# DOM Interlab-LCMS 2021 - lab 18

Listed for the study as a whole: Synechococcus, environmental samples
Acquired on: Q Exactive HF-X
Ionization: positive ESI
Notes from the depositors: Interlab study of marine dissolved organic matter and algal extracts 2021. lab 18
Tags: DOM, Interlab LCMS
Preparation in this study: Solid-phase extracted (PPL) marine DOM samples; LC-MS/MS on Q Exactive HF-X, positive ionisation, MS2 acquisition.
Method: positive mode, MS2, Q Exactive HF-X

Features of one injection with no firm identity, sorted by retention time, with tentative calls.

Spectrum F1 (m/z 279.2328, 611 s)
81.071 46 = C6H9+
95.086 56 = C7H11+
107.086 26 = C8H11+
109.102 43 = C8H13+
121.101 33 = C9H13+
135.117 26 = C10H15+
137.096 56 = C9H13O+
149.023 51
247.169 62
279.232 100 = precursor
Call: Composition C18H31O2+; not identified further. Estimated probability 1.00.

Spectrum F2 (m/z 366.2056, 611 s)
72.081 86 = C4H10N+
86.097 22 = C5H12N+
95.086 21 = C7H11+
185.133 29 = C14H17+
203.143 32 = C14H19O+
231.138 59 = C15H19O2+
249.149 22 = C15H21O3+
281.175 27 = C17H24NNaO+•
303.136 30
364.358 100
Call: Best ion formula, uncertain: C21H29NNaO3+. Estimated probability 0.56.

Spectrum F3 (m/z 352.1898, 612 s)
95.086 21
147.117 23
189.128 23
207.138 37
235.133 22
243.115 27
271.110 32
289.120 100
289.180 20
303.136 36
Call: By mass alone: 147.117 C11H15+, 95.086 C7H11+. No confident formula. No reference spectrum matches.

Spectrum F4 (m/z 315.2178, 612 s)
95.086 15 = C7H11+
111.044 25 = C6H7O2+
195.174 45 = C13H23O+
221.190 27 = C15H25O+ (loss of C2H6O4)
223.169 19 = C14H23O2+ (loss of C3H8O3)
249.185 24 = C16H25O2+ (loss of CH6O3)
251.164 63 = C15H23O3+ (loss of C2H8O2)
269.175 100 = C15H25O4+ (loss of C2H6O)
270.178 15
281.211 16
Call: Ion C17H31O5+, likely [M+H]+ of C17H30O5; structure open. Estimated probability 0.84.

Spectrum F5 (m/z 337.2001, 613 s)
81.071 3 = C6H9+
95.086 4 = C7H11+
109.102 3 = C8H13+
119.086 3 = C9H11+
133.101 3 = C10H13+
161.096 3 = C11H13O+
273.185 17
305.174 4 = C16H26NaO4+ (loss of CH4O)
305.211 4
337.199 100 = precursor
Call: Ion C17H30NaO5+, likely [M+Na]+ of C17H30O5; structure open. Another ion of the same compound would help confirm this. Estimated probability 0.81.

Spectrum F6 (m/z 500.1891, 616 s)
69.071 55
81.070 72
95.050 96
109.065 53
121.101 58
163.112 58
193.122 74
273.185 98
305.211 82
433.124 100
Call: By mass alone: 121.101 C9H13+, 109.065 C7H9O+, 95.050 C6H7O+, 81.070 C6H9+, 69.071 C5H9+. Tentative formulas, best first: C21H30N3O11+ (score 0.24, explains 100%); C33H26NO4+ (score 0.10, explains 94%). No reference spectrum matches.

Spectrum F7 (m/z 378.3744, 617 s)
69.071 31 = C5H9+
81.071 20 = C6H9+
83.086 26 = C6H11+
86.097 44 = C5H12N+
95.086 19 = C7H11+
97.102 23 = C7H13+
100.113 18 = C6H14N+
109.102 20 = C8H13+
210.222 27 = C14H28N+
378.373 100 = precursor
Call: Best ion formula, uncertain: C25H48NO+. Estimated probability 0.72.

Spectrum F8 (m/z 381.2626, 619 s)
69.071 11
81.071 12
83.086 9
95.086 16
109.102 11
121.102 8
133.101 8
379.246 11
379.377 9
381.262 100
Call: By mass alone: 133.101 C10H13+, 121.102 C9H13+, 109.102 C8H13+, 95.086 C7H11+, 83.086 C6H11+, 81.071 C6H9+, 69.071 C5H9+. No confident formula. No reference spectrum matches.
